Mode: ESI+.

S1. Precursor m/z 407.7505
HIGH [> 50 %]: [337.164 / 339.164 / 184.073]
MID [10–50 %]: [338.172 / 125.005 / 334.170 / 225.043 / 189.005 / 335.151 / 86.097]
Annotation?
Formula: undetermined. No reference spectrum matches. tR 565 s.

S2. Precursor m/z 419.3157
HIGH [> 50 %]: [149.023 [C8H5O3+]]
MID [10–50 %]: [85.100 [C6H13+] / 127.149 [C9H19+] / 275.163 [C17H23O3+] / 142.999 / 225.042 / 174.992 / 339.171 / 351.724 / 352.177]
Annotation?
C26H43O4+; most likely C26H42O4 as [M+H]+. No structure assigned. tR 604 s.

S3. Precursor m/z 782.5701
HIGH [> 50 %]: [184.074 [C5H15NO4P+]]
MID [10–50 %]: [780.551 / 782.568 [precursor]]
LOW [≤ 10 %]: [146.983 / 721.484 / 185.078 / 125.000 [C2H6O4P+] / 597.483 [C32H70O7P+] / 722.482 / 575.494]
What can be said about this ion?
Best ion formula, uncertain: C44H81NO8P+. Likely class: Glycerophospholipids. tR 552 s.

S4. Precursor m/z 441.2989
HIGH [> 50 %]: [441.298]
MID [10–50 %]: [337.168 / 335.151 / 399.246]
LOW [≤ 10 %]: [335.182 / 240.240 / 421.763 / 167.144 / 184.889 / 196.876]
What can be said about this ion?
Ion formula C26H42NaO4+; adduct and structure open. Another ion of the same compound would help confirm this. tR 605 s.

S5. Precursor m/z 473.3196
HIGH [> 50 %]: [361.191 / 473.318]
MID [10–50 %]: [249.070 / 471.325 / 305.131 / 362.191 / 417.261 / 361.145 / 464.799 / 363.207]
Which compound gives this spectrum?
Ion formula C29H46O3P+; adduct and structure open. This scan alone may not settle the call. tR 560 s.

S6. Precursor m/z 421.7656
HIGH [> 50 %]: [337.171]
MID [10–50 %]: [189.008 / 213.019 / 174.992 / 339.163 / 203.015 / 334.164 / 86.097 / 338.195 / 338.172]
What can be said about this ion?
Formula: undetermined. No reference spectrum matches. tR 572 s.

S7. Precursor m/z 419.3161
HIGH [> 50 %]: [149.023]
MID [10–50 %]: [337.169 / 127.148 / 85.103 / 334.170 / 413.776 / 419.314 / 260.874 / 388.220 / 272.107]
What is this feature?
Ion formula C26H43O4+; adduct and structure open. Some main peaks are unassigned, so the spectrum may be mixed. tR 602 s.

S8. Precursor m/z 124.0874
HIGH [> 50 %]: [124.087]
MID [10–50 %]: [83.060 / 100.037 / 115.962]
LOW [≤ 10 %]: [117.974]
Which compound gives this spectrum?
Best ion formula, uncertain: C6H10N3+. tR 592 s.

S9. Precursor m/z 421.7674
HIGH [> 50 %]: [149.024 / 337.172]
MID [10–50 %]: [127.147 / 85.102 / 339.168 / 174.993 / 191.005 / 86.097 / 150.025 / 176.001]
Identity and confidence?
Formula: undetermined. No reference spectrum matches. tR 619 s.

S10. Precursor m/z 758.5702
HIGH [> 50 %]: [184.074 [C5H15NO4P+]]
MID [10–50 %]: [758.570 [precursor]]
LOW [≤ 10 %]: [185.078 / 125.000 [C2H6O4P+]]
What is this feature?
Tentatively the lipid PC 34:2 (C42H80NO8P, [M+H]+). tR 571 s.

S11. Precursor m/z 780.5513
HIGH [> 50 %]: [184.074]
MID [10–50 %]: [780.549 [precursor]]
LOW [≤ 10 %]: [146.982 [C2H5NaO4P+] / 597.488 / 721.483 [C39H71NaO8P+ (loss of C3H9N)] / 125.000 / 575.504 / 185.076 / 598.493]
What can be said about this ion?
Best ion formula, uncertain: C42H80NNaO8P+. tR 569 s.

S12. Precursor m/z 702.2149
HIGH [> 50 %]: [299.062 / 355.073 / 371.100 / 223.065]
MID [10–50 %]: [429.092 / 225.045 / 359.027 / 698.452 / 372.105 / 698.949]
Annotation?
Reads as siloxane background ion. tR 598 s.

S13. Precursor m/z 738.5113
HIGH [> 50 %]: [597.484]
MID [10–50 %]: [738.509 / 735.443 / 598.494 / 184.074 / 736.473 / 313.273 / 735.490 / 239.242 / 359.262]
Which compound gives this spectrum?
Best ion formula, uncertain: C41H73NO8P+. tR 623 s.

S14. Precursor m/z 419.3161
HIGH [> 50 %]: [149.025 [C8H5O3+]]
MID [10–50 %]: [337.166 / 184.074]
LOW [≤ 10 %]: [275.151 / 338.179 / 282.035 / 389.778 / 159.012 / 372.697 / 161.130]
What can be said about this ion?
C26H43O4+; most likely C26H42O4 as [M+H]+. No structure assigned. tR 623 s.
Chance of each structure for C26H42O4 [M+H]+: Diisononyl phthalate, CC(C)CCCCCCOC(=O)c1ccccc1C(=O)OCCCCCCC(C)C (18%); Octyl decyl phthalate, CCCCCCCCCCOC(=O)c1ccccc1C(=O)OCCCCCCCC (3%); not listed (79%)

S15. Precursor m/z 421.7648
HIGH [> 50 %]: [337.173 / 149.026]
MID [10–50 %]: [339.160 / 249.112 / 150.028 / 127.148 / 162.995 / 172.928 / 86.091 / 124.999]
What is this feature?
Formula: undetermined. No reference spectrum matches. tR 624 s.

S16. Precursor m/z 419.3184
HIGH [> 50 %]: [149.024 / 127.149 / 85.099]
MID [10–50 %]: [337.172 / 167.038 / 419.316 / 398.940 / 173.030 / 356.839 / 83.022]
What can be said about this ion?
Best ion formula, uncertain: C26H43O4+. Some main peaks are unassigned, so the spectrum may be mixed. tR 605 s.

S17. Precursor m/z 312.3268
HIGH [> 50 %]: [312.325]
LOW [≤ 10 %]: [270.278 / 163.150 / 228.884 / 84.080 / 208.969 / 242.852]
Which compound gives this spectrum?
Best ion formula, uncertain: C20H42NO+. tR 621 s.

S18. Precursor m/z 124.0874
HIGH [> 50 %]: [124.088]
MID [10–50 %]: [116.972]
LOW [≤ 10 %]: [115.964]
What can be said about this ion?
Best ion formula, uncertain: C6H10N3+. tR 591 s.

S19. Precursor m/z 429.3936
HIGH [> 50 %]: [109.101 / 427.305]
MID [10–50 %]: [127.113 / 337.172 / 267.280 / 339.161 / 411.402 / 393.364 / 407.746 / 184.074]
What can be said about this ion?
Best ion formula, uncertain: C26H53O4+. Some main peaks are unassigned, so the spectrum may be mixed. tR 552 s.

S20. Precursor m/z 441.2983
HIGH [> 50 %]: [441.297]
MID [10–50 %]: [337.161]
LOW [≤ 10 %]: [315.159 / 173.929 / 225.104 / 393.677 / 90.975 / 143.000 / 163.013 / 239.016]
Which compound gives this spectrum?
Best ion formula, uncertain: C26H42NaO4+. tR 602 s.

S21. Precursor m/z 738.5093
HIGH [> 50 %]: [597.492 [C39H65O4+] / 738.511 [precursor]]
MID [10–50 %]: [598.492 / 184.073 [C5H15NO4P+] / 313.276 [C19H37O3+] / 735.470 / 736.479 / 290.094 [C15H17NO3P+] / 599.493 / 185.080]
Identity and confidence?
Best ion formula, uncertain: C41H73NO8P+. tR 622 s.

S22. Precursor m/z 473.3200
HIGH [> 50 %]: [473.319 [precursor] / 361.193 [C21H30O3P+]]
MID [10–50 %]: [417.258 [C25H38O3P+ (loss of C4H8)] / 249.069 / 305.130 [C17H22O3P+] / 471.327 / 362.203 / 250.068]
LOW [≤ 10 %]: [306.134 / 362.165]
Which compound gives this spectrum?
C29H46O3P+; most likely C29H45O3P as [M+H]+. No structure assigned. Likely class: Benzene and substituted derivatives. tR 557 s.
Chance of each structure for C29H45O3P [M+H]+: CC(C)(C)c1ccc(OP(C)(=O)Oc2ccc(C(C)(C)C)cc2C(C)(C)C)c(C(C)(C)C)c1 (25%); bis(2,4-ditert-butylphenyl) methyl phosphite, COP(Oc1ccc(C(C)(C)C)cc1C(C)(C)C)Oc1ccc(C(C)(C)C)cc1C(C)(C)C (14%); Cc1cc(C(C)(C)C)c(OP(O)Oc2ccc(C(C)(C)C)cc2C(C)(C)C)c(C(C)(C)C)c1 (11%); not listed (50%)

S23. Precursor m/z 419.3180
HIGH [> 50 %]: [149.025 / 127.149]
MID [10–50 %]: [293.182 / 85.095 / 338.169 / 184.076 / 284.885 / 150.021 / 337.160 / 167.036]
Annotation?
Best ion formula, uncertain: C26H43O4+. tR 609 s.

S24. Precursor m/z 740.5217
HIGH [> 50 %]: [599.505 [C39H67O4+]]
MID [10–50 %]: [740.527 [precursor] / 600.509 / 306.281 [C20H36NO+] / 603.543 / 186.082]
LOW [≤ 10 %]: [692.464 [C39H67NO7P+ (loss of C2H8O)] / 184.063 / 115.971 / 365.008]
What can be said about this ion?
Tentatively the lipid PE 36:4 (C41H74NO8P, [M+H]+). tR 637 s.

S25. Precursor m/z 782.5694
HIGH [> 50 %]: [184.074 [C5H15NO4P+]]
MID [10–50 %]: [782.570 [precursor] / 780.550]
LOW [≤ 10 %]: [146.983 [C4H4O4P+] / 721.474 / 185.078 / 597.484 [C32H70O7P+] / 125.000 / 575.491 / 598.494]
What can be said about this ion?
Best ion formula, uncertain: C44H81NO8P+. Likely class: Glycerophospholipids. tR 550 s.

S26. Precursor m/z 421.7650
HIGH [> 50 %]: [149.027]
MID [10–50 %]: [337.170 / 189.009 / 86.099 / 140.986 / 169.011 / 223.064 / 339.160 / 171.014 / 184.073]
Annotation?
Formula: undetermined. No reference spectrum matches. tR 620 s.

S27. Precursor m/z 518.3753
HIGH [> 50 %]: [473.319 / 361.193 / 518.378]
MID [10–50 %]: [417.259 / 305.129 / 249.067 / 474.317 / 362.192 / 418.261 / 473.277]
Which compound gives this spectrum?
Precursor loses C2H7N to 473.319. Tentative formulas, best first: C31H53NO3P+ 0.08. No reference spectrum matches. tR 558 s.

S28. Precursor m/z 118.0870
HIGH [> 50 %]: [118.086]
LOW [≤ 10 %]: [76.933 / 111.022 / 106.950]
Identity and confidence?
Best ion formula, uncertain: C5H12NO2+. tR 612 s.

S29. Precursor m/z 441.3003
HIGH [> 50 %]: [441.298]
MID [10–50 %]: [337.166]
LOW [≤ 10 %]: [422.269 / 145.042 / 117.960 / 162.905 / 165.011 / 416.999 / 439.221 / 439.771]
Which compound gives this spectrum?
Ion formula C26H42NaO4+; adduct and structure open. Another ion of the same compound would help confirm this. tR 604 s.

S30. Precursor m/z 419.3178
HIGH [> 50 %]: [149.024 [C8H5O3+] / 127.149 [C9H19+]]
MID [10–50 %]: [85.102 [C6H13+] / 337.166 / 167.035 [C8H7O4+] / 293.175 [C17H25O4+] / 275.164 [C17H23O3+] / 174.995 / 226.046 / 184.071]
Identity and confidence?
Best ion formula, uncertain: C26H43O4+. tR 614 s.
Chance of each structure for C26H42O4 [M+H]+: Diisononyl phthalate, CC(C)CCCCCCOC(=O)c1ccccc1C(=O)OCCCCCCC(C)C (10%); bis(4,5-dimethylheptyl) benzene-1,2-dicarboxylate, CCC(C)C(C)CCCOC(=O)c1ccccc1C(=O)OCCCC(C)C(C)CC (5%); Bis(3,5,5-trimethylhexyl) phthalate, CC(CCOC(=O)c1ccccc1C(=O)OCCC(C)CC(C)(C)C)CC(C)(C)C (4%); Octyl decyl phthalate, CCCCCCCCCCOC(=O)c1ccccc1C(=O)OCCCCCCCC (4%); bis(3,4,4-trimethylhexyl) benzene-1,2-dicarboxylate, CCC(C)(C)C(C)CCOC(=O)c1ccccc1C(=O)OCCC(C)C(C)(C)CC (4%); not listed (73%)

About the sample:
Organism or sample type: Mus musculus
Mass spectrometer: Bruker impact HD (Q-TOF)
Material: serum
Time: embryonic day 17.5
Study: Maternal and fetal metabolites during MIA (mouse) Streptomycin/control E17.5
Tags: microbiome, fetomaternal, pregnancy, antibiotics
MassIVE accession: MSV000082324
